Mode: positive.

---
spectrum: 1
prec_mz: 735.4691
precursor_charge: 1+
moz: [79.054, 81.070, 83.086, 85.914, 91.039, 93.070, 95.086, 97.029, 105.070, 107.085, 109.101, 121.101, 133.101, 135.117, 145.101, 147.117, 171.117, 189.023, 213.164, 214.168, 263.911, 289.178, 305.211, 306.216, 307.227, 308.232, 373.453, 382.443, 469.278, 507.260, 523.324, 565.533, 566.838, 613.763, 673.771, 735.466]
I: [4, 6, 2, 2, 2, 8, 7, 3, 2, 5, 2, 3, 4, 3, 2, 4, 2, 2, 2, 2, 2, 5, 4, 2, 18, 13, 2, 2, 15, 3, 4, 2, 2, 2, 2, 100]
label: ["C6H7+", "C6H9+", "C6H11+", null, "C3H7O3+", "C7H9+", "C7H11+", "C5H5O2+", "C8H9+", "C8H11+", "C8H13+", "C9H13+", "C10H13+", "C10H15+", "C11H13+", "C11H15+", "C13H15+", null, "C16H21+", null, null, null, "C19H29O3+", null, "C19H31O3+", null, null, null, null, "C27H39O9+", null, null, null, null, null, "C41H67O11+ (precursor)"]
Call: Best ion formula, uncertain: C41H67O11+. Retention time: 476 s.

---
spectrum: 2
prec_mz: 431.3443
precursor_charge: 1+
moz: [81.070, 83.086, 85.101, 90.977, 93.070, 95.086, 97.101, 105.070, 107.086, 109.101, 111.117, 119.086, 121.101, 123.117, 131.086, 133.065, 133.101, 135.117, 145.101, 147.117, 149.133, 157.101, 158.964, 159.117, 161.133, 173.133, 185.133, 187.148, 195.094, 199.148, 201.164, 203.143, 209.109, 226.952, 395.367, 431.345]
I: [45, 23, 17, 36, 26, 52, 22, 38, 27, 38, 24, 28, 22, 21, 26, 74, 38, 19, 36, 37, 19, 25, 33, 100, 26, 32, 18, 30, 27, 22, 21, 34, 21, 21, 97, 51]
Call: Losses from the precursor: HCl to 395.367. Fragments with one fitting formula: 173.133 C13H17+, 161.133 C12H17+, 159.117 C12H15+, 157.101 C12H13+, 149.133 C11H17+, 147.117 C11H15+, 145.101 C11H13+, 135.117 C10H15+, 133.101 C10H13+, 131.086 C10H11+, 123.117 C9H15+, 121.101 C9H13+, 119.086 C9H11+, 111.117 C8H15+, 109.101 C8H13+, 107.086 C8H11+, 105.070 C8H9+, 97.101 C7H13+, 95.086 C7H11+, 93.070 C7H9+, 85.101 C6H13+, 83.086 C6H11+, 81.070 C6H9+. Retention time: 474 s.

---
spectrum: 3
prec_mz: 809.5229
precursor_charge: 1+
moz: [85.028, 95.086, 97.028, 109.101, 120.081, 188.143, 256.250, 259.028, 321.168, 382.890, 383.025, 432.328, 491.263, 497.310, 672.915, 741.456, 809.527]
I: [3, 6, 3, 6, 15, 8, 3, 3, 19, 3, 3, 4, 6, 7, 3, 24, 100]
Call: Fragments with one fitting formula: 120.081 C8H10N+, 109.101 C8H13+, 97.028 C5H5O2+, 95.086 C7H11+, 85.028 C4H5O2+. Commonly read as 120.081 (phenylalanine immonium), though other structures fit. Retention time: 503 s.

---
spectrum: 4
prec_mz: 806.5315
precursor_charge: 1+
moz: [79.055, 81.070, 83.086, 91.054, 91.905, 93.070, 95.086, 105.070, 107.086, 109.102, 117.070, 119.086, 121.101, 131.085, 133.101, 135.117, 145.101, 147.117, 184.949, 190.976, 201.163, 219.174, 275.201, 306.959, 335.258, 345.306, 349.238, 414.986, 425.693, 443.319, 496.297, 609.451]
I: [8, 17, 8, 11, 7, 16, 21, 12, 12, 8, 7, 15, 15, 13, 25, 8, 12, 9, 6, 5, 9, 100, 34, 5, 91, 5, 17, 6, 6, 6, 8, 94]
label: ["C6H7+", "C6H9+", "C6H11+", "C7H7+", null, "C7H9+", "C7H11+", "C8H9+", "C8H11+", "C8H13+", "C9H9+", "C9H11+", "C9H13+", "C10H11+", "C10H13+", "C10H15+", "C11H13+", "C11H15+", "C2H2O8P+", null, null, "C15H23O+", "C18H27O2+", null, "C21H35O3+", null, "C21H33O4+", null, null, null, null, null]
Call: Best ion formula, uncertain: C45H77NO9P+. Retention time: 483 s.

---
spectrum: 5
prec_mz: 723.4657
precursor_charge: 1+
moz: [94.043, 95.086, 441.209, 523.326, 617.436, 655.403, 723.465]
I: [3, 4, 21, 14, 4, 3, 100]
label: [null, "C7H11+", "C20H34NaO9+", null, null, "C33H60NaO11+ loss of C5H8", "C38H68NaO11+ (precursor)"]
Call: Best ion formula, uncertain: C38H68NaO11+. Retention time: 474 s.

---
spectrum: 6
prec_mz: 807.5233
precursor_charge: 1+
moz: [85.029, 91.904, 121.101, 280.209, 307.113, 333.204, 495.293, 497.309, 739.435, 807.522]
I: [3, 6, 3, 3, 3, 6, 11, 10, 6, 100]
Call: Fragments with one fitting formula: 121.101 C9H13+, 85.029 C4H5O2+. Retention time: 475 s.

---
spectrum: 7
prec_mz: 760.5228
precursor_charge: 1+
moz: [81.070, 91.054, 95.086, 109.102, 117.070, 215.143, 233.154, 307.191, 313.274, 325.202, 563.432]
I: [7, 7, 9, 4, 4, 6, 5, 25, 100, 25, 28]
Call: Fragments with one fitting formula: 95.086 C7H11+, 91.054 C7H7+, 81.070 C6H9+. Retention time: 465 s.

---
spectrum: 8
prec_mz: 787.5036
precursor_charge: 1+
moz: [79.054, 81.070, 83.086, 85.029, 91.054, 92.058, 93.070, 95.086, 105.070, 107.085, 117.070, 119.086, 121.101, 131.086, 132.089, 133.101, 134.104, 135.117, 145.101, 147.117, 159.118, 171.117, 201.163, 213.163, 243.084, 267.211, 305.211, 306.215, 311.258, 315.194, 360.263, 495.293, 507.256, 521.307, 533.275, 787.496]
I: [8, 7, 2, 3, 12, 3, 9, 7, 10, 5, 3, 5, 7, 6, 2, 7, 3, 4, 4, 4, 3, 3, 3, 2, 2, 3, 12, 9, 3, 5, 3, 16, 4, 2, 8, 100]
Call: Fragments with one fitting formula: 171.117 C13H15+, 147.117 C11H15+, 145.101 C11H13+, 135.117 C10H15+, 133.101 C10H13+, 131.086 C10H11+, 121.101 C9H13+, 119.086 C9H11+, 117.070 C9H9+, 107.085 C8H11+, 105.070 C8H9+, 95.086 C7H11+, 93.070 C7H9+, 91.054 C7H7+, 85.029 C4H5O2+, 83.086 C6H11+, 81.070 C6H9+, 79.054 C6H7+. Commonly read as 91.054 (benzyl or tropylium), though other structures fit. Retention time: 509 s.

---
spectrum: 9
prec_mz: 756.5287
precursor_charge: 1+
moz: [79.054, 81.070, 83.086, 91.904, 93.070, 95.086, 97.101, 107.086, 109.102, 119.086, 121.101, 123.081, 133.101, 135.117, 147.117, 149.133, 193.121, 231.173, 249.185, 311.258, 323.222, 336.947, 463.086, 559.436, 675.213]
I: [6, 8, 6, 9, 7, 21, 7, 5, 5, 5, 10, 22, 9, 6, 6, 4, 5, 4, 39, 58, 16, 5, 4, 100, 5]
label: ["C6H7+", "C6H9+", "C6H11+", null, "C7H9+", "C7H11+", "C7H13+", "C8H11+", "C8H13+", "C9H11+", "C9H13+", "C8H11O+", "C10H13+", "C10H15+", "C11H15+", "C11H17+", null, null, "C16H25O2+", "C19H35O3+", "C19H31O4+", null, null, "C35H59O5+", null]
Call: Best ion formula, uncertain: C41H74NO11+. This scan alone may not settle the call. Retention time: 488 s.

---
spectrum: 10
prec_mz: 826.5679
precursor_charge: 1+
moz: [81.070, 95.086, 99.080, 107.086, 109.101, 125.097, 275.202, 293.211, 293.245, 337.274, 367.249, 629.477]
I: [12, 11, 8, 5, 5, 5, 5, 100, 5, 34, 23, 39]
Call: Fragments with one fitting formula: 125.097 C8H13O+, 99.080 C6H11O+, 95.086 C7H11+, 81.070 C6H9+. Retention time: 506 s.

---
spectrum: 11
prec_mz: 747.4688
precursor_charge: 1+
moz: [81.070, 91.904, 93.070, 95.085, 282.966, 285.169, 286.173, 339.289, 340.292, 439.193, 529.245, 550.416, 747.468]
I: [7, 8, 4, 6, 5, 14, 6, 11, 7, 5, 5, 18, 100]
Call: Fragments with one fitting formula: 95.085 C7H11+, 93.070 C7H9+, 81.070 C6H9+. Retention time: 466 s.

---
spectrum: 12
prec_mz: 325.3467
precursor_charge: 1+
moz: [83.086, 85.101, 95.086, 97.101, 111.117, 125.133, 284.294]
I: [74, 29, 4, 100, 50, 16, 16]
label: ["C6H11+", "C6H13+", "C7H11+", "C7H13+", "C8H15+", "C9H17+", null]
Call: Best ion formula, uncertain: C22H45O+. Retention time: 477 s.

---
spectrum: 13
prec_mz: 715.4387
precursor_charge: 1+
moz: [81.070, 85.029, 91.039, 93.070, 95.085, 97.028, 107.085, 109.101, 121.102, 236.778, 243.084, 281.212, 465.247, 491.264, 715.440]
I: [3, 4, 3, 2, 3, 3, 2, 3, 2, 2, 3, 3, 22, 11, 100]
label: ["C6H9+", "C4H5O2+", "C3H7O3+", "C7H9+", "C7H11+", "C5H5O2+", "C8H11+", "C8H13+", "C9H13+", null, "C9H16NaO6+", "C17H29O3+", "C23H38NaO8+", null, "C39H64NaO10+ (precursor)"]
Call: Best ion formula, uncertain: C39H64NaO10+. Retention time: 485 s.

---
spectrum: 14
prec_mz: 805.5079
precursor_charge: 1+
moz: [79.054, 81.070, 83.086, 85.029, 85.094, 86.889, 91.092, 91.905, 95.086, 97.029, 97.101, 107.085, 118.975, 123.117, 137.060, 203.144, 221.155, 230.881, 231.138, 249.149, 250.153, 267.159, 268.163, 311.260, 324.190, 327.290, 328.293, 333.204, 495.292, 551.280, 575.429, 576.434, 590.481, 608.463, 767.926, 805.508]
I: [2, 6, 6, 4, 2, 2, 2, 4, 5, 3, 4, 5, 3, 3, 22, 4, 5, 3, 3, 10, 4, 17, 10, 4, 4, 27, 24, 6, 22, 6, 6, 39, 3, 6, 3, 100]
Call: Fragments with one fitting formula: 123.117 C9H15+, 107.085 C8H11+, 97.101 C7H13+, 97.029 C5H5O2+, 95.086 C7H11+, 85.029 C4H5O2+, 83.086 C6H11+, 81.070 C6H9+, 79.054 C6H7+. Retention time: 488 s.

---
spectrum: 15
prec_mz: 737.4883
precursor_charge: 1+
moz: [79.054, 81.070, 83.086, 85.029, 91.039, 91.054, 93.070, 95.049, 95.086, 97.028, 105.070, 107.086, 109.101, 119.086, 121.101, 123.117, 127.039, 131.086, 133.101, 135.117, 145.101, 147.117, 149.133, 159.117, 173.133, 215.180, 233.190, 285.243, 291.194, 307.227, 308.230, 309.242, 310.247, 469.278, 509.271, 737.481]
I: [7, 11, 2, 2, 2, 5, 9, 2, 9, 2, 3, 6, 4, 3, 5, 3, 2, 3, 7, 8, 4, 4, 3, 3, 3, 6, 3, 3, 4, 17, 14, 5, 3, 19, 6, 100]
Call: Fragments with one fitting formula: 173.133 C13H17+, 159.117 C12H15+, 149.133 C11H17+, 147.117 C11H15+, 145.101 C11H13+, 135.117 C10H15+, 133.101 C10H13+, 131.086 C10H11+, 123.117 C9H15+, 121.101 C9H13+, 119.086 C9H11+, 109.101 C8H13+, 107.086 C8H11+, 105.070 C8H9+, 97.028 C5H5O2+, 95.086 C7H11+, 95.049 C6H7O+, 93.070 C7H9+, 91.054 C7H7+, 91.039 C3H7O3+, 85.029 C4H5O2+, 83.086 C6H11+, 81.070 C6H9+, 79.054 C6H7+. Commonly read as 91.054 (benzyl or tropylium), though other structures fit. Retention time: 501 s.

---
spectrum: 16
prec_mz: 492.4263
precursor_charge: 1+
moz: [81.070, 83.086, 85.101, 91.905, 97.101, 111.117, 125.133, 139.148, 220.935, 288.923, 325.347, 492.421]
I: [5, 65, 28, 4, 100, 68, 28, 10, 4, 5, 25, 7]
label: ["C6H9+", "C6H11+", "C6H13+", null, "C7H13+", "C8H15+", "C9H17+", "C10H19+", null, null, "C22H45O+", "C27H58NO6+ (precursor)"]
Call: Best ion formula, uncertain: C27H58NO6+. Retention time: 477 s.

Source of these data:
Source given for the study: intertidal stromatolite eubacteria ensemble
Instrument: Q Exactive
Preparation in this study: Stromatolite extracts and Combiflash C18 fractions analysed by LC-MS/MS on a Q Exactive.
Setting: intertidal pool
Data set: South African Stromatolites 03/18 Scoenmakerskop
